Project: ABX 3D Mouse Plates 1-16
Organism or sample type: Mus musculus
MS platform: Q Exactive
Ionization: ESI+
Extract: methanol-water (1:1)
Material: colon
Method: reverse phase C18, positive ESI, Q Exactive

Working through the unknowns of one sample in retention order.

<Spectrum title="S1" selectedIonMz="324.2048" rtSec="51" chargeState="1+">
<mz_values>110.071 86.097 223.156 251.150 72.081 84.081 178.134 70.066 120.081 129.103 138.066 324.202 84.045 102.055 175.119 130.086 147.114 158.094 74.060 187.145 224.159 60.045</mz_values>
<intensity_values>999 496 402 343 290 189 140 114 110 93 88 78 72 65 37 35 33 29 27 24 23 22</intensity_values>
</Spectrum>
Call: Small ions: 138.066 C6H8N3O+, 129.103 C6H13N2O+, 120.081 C8H10N+, 110.071 C5H8N3+, 102.055 C4H8NO2+, 86.097 C5H12N+, 84.081 C5H10N+, 84.045 C4H6NO+, 72.081 C4H10N+, 70.066 C4H8N+. Commonly read as 110.071 (histidine immonium), 86.097 (leucine or isoleucine immonium), 84.081 (lysine or pipecolate immonium), though other structures fit.

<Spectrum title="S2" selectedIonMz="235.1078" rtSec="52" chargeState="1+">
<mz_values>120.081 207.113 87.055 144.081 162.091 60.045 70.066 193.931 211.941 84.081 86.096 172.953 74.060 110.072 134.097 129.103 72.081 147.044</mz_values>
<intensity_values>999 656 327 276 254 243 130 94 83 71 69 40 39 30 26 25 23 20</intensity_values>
<annotation>"C8H10N+" "C11H15N2O2+ (CO lost)" "C3H7N2O+" "C10H10N+ (C2H5NO3 lost)" "C10H12NO+ (C2H3NO2 lost)" "C2H6NO+" "C4H8N+" "" "" "C5H10N+" "" "" "" "" "" "" "" ""</annotation>
</Spectrum>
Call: Tentatively CYCLO(-PHE-SER), O=C1NC(Cc2ccccc2)C(=O)NC1CO or a related isomer (C12H14N2O3, [M+H]+). Confidence 0.60.
Possible structures (probability): 0.60 CYCLO(-PHE-SER), O=C1NC(Cc2ccccc2)C(=O)NC1CO as [M+H]+; 0.06 Ser-phe, NC(CO)C(=O)NC(Cc1ccccc1)C(=O)O as [M+H-H2O]+; 0.34 not listed

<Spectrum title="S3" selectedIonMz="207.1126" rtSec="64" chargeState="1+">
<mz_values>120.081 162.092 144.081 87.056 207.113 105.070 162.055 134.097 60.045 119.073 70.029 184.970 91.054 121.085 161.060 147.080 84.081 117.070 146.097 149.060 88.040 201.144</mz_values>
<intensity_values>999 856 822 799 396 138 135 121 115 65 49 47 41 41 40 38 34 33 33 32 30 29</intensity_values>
<annotation>"C8H10N+ (C3H5NO2 lost)" "C10H12NO+ (CH3NO lost)" "C10H10N+ (CH5NO2 lost)" "C3H7N2O+" "C11H15N2O2+ precursor" "C8H9+" "C9H8NO2+ (C2H7N lost)" "C9H12N+ (C2H3NO2 lost)" "C2H6NO+" "" "C3H4NO+" "" "C7H7+" "" "" "" "" "" "" "" "" ""</annotation>
</Spectrum>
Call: Ion C11H15N2O2+, likely [M+H]+ of C11H14N2O2; structure open. Confidence 0.89.
Possible structures for C11H14N2O2 [M+H]+ (probability): 0.14 NC(=O)C1COC(c2ccccc2)CN1 (in silico); 0.86 not listed

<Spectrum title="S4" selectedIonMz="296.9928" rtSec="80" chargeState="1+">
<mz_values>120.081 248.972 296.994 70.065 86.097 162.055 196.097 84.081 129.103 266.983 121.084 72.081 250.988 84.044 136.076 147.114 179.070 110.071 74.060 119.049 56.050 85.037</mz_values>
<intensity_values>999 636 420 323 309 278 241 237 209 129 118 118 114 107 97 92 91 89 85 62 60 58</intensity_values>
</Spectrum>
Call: Neutral losses: CH2O to 266.983, CH2O2 to 250.988. Small ions: 86.097 C5H12N+, 84.081 C5H10N+, 84.044 C4H6NO+, 74.060 C3H8NO+, 72.081 C4H10N+, 70.065 C4H8N+, 56.050 C3H6N+. Commonly read as 86.097 (leucine or isoleucine immonium), 84.081 (lysine or pipecolate immonium), 70.065 (proline immonium), though other structures fit.

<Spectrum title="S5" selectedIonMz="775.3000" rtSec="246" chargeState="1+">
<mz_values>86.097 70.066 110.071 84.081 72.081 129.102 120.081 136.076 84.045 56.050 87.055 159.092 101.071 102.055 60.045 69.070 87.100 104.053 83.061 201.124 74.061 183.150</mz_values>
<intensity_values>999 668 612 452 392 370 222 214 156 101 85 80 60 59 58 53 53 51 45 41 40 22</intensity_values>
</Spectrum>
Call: Small ions: 159.092 C10H11N2+, 136.076 C8H10NO+, 129.102 C6H13N2O+, 120.081 C8H10N+, 110.071 C5H8N3+, 102.055 C4H8NO2+, 101.071 C4H9N2O+, 87.055 C3H7N2O+, 86.097 C5H12N+, 84.081 C5H10N+, 84.045 C4H6NO+, 72.081 C4H10N+, 70.066 C4H8N+, 69.070 C5H9+, 60.045 C2H6NO+, 56.050 C3H6N+. Commonly read as 136.076 (tyrosine immonium), 120.081 (phenylalanine immonium), 110.071 (histidine immonium), though other structures fit.

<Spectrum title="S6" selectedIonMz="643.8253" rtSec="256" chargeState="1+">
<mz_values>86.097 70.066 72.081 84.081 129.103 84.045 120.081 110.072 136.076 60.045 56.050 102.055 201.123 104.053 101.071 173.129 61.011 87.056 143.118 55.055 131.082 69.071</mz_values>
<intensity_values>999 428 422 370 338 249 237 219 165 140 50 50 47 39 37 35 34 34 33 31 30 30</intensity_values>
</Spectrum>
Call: Small ions: 136.076 C8H10NO+, 129.103 C6H13N2O+, 120.081 C8H10N+, 86.097 C5H12N+, 84.081 C5H10N+, 84.045 C4H6NO+, 72.081 C4H10N+, 70.066 C4H8N+, 60.045 C2H6NO+, 56.050 C3H6N+. Commonly read as 136.076 (tyrosine immonium), 120.081 (phenylalanine immonium), 86.097 (leucine or isoleucine immonium), though other structures fit.

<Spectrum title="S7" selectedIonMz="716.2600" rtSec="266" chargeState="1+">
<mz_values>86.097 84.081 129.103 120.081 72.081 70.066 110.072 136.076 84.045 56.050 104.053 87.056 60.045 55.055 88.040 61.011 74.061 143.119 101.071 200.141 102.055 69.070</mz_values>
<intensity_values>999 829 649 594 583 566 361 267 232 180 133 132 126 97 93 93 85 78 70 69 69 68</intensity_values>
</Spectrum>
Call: Small ions: 143.119 C7H15N2O+, 136.076 C8H10NO+, 129.103 C6H13N2O+, 120.081 C8H10N+, 102.055 C4H8NO2+, 101.071 C4H9N2O+, 88.040 C3H6NO2+, 87.056 C3H7N2O+, 86.097 C5H12N+, 84.081 C5H10N+, 84.045 C4H6NO+, 74.061 C3H8NO+, 72.081 C4H10N+, 70.066 C4H8N+, 69.070 C5H9+, 60.045 C2H6NO+, 56.050 C3H6N+, 55.055 C4H7+. Commonly read as 136.076 (tyrosine immonium), 120.081 (phenylalanine immonium), 86.097 (leucine or isoleucine immonium), though other structures fit.

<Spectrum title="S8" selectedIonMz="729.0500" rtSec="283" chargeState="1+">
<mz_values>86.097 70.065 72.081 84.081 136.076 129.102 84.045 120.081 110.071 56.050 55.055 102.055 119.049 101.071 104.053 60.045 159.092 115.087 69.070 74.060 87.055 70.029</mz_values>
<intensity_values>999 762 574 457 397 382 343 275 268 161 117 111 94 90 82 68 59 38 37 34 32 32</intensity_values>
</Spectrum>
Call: Small ions: 159.092 C10H11N2+, 120.081 C8H10N+, 110.071 C5H8N3+, 102.055 C4H8NO2+, 101.071 C4H9N2O+, 86.097 C5H12N+, 84.081 C5H10N+, 84.045 C4H6NO+, 72.081 C4H10N+, 70.065 C4H8N+, 60.045 C2H6NO+, 56.050 C3H6N+, 55.055 C4H7+. Commonly read as 120.081 (phenylalanine immonium), 110.071 (histidine immonium), 86.097 (leucine or isoleucine immonium), though other structures fit.

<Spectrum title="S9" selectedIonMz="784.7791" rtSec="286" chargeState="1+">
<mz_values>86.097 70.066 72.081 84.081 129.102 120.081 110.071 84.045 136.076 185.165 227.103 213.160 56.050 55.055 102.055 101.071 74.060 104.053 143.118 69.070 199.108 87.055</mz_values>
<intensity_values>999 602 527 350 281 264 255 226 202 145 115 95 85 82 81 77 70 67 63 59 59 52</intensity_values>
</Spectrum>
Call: Small ions: 136.076 C8H10NO+, 129.102 C6H13N2O+, 120.081 C8H10N+, 110.071 C5H8N3+, 102.055 C4H8NO2+, 101.071 C4H9N2O+, 87.055 C3H7N2O+, 86.097 C5H12N+, 84.081 C5H10N+, 84.045 C4H6NO+, 74.060 C3H8NO+, 72.081 C4H10N+, 70.066 C4H8N+, 69.070 C5H9+, 56.050 C3H6N+, 55.055 C4H7+. Commonly read as 136.076 (tyrosine immonium), 120.081 (phenylalanine immonium), 110.071 (histidine immonium), though other structures fit.

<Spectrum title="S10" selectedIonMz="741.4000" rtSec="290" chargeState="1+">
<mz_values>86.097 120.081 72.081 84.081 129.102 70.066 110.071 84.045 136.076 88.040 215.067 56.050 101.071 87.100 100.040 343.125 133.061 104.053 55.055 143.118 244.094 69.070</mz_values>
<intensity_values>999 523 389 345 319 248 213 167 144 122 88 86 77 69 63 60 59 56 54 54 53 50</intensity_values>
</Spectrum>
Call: Small ions: 143.118 C7H15N2O+, 136.076 C8H10NO+, 120.081 C8H10N+, 110.071 C5H8N3+, 101.071 C4H9N2O+, 100.040 C4H6NO2+, 88.040 C3H6NO2+, 86.097 C5H12N+, 84.081 C5H10N+, 84.045 C4H6NO+, 72.081 C4H10N+, 70.066 C4H8N+, 69.070 C5H9+, 56.050 C3H6N+, 55.055 C4H7+. Commonly read as 120.081 (phenylalanine immonium), 110.071 (histidine immonium), 86.097 (leucine or isoleucine immonium), though other structures fit. Formula candidates: C33H61N2O16+, score 0.11.

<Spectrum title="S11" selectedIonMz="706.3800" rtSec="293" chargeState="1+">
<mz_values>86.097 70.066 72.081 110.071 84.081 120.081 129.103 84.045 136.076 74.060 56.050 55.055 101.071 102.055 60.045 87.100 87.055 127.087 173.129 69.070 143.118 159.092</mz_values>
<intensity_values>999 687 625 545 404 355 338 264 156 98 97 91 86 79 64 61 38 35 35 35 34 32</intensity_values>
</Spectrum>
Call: Small ions: 129.103 C6H13N2O+, 120.081 C8H10N+, 110.071 C5H8N3+, 102.055 C4H8NO2+, 101.071 C4H9N2O+, 86.097 C5H12N+, 84.081 C5H10N+, 84.045 C4H6NO+, 74.060 C3H8NO+, 72.081 C4H10N+, 70.066 C4H8N+, 60.045 C2H6NO+, 56.050 C3H6N+, 55.055 C4H7+. Commonly read as 120.081 (phenylalanine immonium), 110.071 (histidine immonium), 86.097 (leucine or isoleucine immonium), though other structures fit.

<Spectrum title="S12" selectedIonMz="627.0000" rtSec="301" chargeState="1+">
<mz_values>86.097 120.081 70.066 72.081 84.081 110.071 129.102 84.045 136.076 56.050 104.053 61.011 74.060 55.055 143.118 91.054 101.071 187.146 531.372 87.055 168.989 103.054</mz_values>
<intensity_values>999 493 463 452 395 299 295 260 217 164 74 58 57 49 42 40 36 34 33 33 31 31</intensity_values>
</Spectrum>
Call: Small ions: 136.076 C8H10NO+, 129.102 C6H13N2O+, 120.081 C8H10N+, 110.071 C5H8N3+, 86.097 C5H12N+, 84.081 C5H10N+, 84.045 C4H6NO+, 74.060 C3H8NO+, 72.081 C4H10N+, 70.066 C4H8N+, 56.050 C3H6N+. Commonly read as 136.076 (tyrosine immonium), 120.081 (phenylalanine immonium), 110.071 (histidine immonium), though other structures fit.

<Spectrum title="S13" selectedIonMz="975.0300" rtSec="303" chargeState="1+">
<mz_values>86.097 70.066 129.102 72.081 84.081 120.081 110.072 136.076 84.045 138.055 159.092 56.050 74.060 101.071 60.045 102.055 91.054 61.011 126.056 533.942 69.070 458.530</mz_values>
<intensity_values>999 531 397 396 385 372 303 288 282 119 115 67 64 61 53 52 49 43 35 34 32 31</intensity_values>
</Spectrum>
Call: Small ions: 159.092 C10H11N2+, 136.076 C8H10NO+, 120.081 C8H10N+, 102.055 C4H8NO2+, 101.071 C4H9N2O+, 86.097 C5H12N+, 84.081 C5H10N+, 84.045 C4H6NO+, 74.060 C3H8NO+, 72.081 C4H10N+, 70.066 C4H8N+, 60.045 C2H6NO+, 56.050 C3H6N+. Commonly read as 136.076 (tyrosine immonium), 120.081 (phenylalanine immonium), 86.097 (leucine or isoleucine immonium), though other structures fit.

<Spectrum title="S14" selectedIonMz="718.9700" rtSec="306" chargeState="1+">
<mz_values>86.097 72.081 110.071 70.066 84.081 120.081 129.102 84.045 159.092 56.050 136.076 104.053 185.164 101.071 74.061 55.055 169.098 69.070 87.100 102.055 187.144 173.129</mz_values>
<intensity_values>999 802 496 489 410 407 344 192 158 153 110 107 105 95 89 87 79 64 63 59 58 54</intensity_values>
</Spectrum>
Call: Small ions: 159.092 C10H11N2+, 136.076 C8H10NO+, 129.102 C6H13N2O+, 120.081 C8H10N+, 110.071 C5H8N3+, 102.055 C4H8NO2+, 101.071 C4H9N2O+, 86.097 C5H12N+, 84.081 C5H10N+, 84.045 C4H6NO+, 74.061 C3H8NO+, 72.081 C4H10N+, 70.066 C4H8N+, 69.070 C5H9+, 56.050 C3H6N+, 55.055 C4H7+. Commonly read as 159.092 (tryptophan immonium), 120.081 (phenylalanine immonium), 110.071 (histidine immonium), though other structures fit.

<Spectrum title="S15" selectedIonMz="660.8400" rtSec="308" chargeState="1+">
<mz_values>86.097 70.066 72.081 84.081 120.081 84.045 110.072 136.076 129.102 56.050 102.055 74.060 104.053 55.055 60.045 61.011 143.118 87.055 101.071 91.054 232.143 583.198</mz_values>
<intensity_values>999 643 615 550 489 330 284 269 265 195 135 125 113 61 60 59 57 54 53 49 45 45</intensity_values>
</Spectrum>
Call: Small ions: 143.118 C7H15N2O+, 136.076 C8H10NO+, 129.102 C6H13N2O+, 120.081 C8H10N+, 102.055 C4H8NO2+, 101.071 C4H9N2O+, 87.055 C3H7N2O+, 86.097 C5H12N+, 84.081 C5H10N+, 84.045 C4H6NO+, 74.060 C3H8NO+, 72.081 C4H10N+, 70.066 C4H8N+, 60.045 C2H6NO+, 56.050 C3H6N+, 55.055 C4H7+. Commonly read as 136.076 (tyrosine immonium), 120.081 (phenylalanine immonium), 86.097 (leucine or isoleucine immonium), though other structures fit.

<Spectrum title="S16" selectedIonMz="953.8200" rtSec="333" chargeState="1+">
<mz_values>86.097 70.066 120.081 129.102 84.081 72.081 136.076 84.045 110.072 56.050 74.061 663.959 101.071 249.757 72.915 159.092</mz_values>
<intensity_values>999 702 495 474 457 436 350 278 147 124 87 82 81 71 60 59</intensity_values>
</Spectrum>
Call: Small ions: 159.092 C10H11N2+, 136.076 C8H10NO+, 120.081 C8H10N+, 101.071 C4H9N2O+, 86.097 C5H12N+, 84.081 C5H10N+, 84.045 C4H6NO+, 74.061 C3H8NO+, 72.081 C4H10N+, 70.066 C4H8N+, 56.050 C3H6N+. Commonly read as 136.076 (tyrosine immonium), 120.081 (phenylalanine immonium), 86.097 (leucine or isoleucine immonium), though other structures fit.
